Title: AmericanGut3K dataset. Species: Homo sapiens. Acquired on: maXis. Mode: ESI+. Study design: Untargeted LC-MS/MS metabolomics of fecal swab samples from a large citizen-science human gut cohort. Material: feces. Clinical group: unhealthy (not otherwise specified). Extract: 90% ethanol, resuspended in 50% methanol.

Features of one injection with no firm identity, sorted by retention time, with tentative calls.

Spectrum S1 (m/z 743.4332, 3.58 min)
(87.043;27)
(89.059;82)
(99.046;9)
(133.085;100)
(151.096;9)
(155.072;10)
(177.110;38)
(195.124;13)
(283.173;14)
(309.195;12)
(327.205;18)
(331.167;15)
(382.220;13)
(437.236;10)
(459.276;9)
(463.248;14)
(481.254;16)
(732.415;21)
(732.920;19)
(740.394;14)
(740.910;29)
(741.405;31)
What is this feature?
Small ions: 89.059 C4H9O2+, 87.043 C4H7O2+.

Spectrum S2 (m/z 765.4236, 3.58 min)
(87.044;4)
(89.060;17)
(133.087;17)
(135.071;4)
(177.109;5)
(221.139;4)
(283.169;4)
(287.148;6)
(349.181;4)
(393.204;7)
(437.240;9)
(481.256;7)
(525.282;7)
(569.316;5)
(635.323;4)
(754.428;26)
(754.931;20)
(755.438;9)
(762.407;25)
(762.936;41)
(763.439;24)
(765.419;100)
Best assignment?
Small ions: 89.060 C4H9O2+, 87.044 C4H7O2+.

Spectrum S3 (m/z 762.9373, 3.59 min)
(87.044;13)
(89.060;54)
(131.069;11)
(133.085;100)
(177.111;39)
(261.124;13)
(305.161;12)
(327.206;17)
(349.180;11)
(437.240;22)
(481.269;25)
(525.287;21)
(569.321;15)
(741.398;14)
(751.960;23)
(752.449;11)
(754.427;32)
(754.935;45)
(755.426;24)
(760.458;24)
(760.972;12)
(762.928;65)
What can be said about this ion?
Small ions: 89.060 C4H9O2+, 87.044 C4H7O2+.

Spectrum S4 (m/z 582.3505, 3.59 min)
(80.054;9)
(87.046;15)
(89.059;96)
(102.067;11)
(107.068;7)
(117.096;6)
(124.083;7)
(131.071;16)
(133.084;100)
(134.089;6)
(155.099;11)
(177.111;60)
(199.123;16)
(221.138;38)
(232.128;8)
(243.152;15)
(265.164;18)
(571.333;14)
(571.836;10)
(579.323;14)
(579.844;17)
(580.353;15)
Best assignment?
Small ions: 131.071 C6H11O3+, 89.059 C4H9O2+.

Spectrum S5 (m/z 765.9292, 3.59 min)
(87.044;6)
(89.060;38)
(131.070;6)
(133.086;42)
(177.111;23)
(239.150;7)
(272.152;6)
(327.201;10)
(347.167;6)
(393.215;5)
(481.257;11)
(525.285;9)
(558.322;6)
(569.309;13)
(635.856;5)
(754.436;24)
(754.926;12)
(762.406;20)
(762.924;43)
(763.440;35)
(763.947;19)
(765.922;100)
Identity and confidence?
Small ions: 133.086 C6H13O3+, 131.070 C6H11O3+, 89.060 C4H9O2+, 87.044 C4H7O2+.

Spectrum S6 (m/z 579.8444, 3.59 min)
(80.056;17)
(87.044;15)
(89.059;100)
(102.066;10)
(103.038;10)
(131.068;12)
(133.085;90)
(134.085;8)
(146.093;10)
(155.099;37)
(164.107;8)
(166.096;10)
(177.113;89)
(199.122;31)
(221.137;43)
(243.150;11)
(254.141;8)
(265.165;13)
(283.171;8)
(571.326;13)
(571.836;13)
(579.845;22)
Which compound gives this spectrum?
Small ions: 164.107 C10H14NO+, 103.038 C4H7O3+, 89.059 C4H9O2+, 87.044 C4H7O2+.

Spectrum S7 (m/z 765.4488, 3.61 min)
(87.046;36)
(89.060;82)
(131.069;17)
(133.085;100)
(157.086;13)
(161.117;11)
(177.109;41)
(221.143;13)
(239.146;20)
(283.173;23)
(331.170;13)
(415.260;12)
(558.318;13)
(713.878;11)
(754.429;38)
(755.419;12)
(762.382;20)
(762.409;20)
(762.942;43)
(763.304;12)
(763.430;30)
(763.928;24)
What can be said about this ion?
Ion formula probably C34H69O18+.

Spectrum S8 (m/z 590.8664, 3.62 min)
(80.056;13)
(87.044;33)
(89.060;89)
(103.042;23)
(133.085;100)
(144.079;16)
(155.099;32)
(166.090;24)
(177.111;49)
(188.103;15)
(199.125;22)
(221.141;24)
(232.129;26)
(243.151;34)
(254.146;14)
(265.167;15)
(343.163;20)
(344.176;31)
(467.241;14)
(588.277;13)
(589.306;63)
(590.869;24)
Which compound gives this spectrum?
Small ions: 89.060 C4H9O2+, 87.044 C4H7O2+.

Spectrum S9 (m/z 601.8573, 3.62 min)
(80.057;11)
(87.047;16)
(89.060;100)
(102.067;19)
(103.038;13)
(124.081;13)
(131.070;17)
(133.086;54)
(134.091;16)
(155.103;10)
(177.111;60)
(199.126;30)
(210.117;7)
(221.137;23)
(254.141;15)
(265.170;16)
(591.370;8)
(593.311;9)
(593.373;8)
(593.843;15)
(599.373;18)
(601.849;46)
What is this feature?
Small ions: 103.038 C4H7O3+, 89.060 C4H9O2+.

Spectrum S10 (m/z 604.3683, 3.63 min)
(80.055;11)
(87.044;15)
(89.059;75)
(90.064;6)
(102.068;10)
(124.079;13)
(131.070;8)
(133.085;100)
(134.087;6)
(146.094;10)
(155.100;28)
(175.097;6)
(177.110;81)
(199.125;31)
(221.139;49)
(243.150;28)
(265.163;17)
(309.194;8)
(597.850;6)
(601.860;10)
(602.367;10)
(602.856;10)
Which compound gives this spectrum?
Ion formula probably C30H54NO11+. A better scan would help confirm this.
Peak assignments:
  265.163 C12H25O6+
  221.139 C10H21O5+
  177.110 C8H17O4+
  133.085 C6H13O3+
  131.070 C6H11O3+
  89.059 C4H9O2+
  87.044 C4H7O2+

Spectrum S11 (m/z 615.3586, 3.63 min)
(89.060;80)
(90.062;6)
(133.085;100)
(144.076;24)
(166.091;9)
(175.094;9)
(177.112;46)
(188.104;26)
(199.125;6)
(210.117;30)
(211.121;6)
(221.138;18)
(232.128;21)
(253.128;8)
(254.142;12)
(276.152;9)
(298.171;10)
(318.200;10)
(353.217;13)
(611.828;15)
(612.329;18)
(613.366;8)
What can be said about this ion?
Ion formula probably C28H55O14+. Another ion of the same compound would help confirm this.
Peak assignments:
  353.217 C16H33O8+
  298.171 C23H22+•
  253.128 C10H21O7+
  221.138 C10H21O5+
  177.112 C8H17O4+
  133.085 C6H13O3+
  89.060 C4H9O2+

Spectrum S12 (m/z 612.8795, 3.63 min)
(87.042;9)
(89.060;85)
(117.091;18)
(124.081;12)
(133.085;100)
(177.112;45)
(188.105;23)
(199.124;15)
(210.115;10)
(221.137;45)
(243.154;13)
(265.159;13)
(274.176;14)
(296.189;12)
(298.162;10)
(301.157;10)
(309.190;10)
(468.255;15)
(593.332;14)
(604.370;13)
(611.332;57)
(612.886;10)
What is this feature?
Small ions: 117.091 C6H13O2+, 89.060 C4H9O2+.

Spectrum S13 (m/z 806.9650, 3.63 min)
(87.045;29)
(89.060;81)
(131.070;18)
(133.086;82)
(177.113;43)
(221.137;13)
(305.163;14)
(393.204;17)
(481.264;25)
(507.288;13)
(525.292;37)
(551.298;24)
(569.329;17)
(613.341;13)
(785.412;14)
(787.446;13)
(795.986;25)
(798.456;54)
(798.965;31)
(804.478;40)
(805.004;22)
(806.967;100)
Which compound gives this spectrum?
Small ions: 131.070 C6H11O3+, 89.060 C4H9O2+.

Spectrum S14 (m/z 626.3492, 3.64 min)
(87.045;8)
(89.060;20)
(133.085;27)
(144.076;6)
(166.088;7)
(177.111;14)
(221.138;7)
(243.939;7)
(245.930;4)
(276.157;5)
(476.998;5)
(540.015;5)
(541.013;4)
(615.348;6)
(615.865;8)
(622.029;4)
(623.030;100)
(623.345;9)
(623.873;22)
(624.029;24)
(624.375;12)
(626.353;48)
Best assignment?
Ion formula probably C30H53NNaO11+. Another ion of the same compound would help confirm this. Some main peaks are unassigned, so the spectrum may be mixed.

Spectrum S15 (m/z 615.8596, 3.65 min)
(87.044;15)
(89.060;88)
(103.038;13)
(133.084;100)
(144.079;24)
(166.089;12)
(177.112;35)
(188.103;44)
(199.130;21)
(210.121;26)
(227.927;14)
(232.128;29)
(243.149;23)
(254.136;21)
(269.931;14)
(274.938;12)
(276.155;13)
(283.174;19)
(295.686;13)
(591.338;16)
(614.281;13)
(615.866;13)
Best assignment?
Small ions: 103.038 C4H7O3+, 87.044 C4H7O2+.
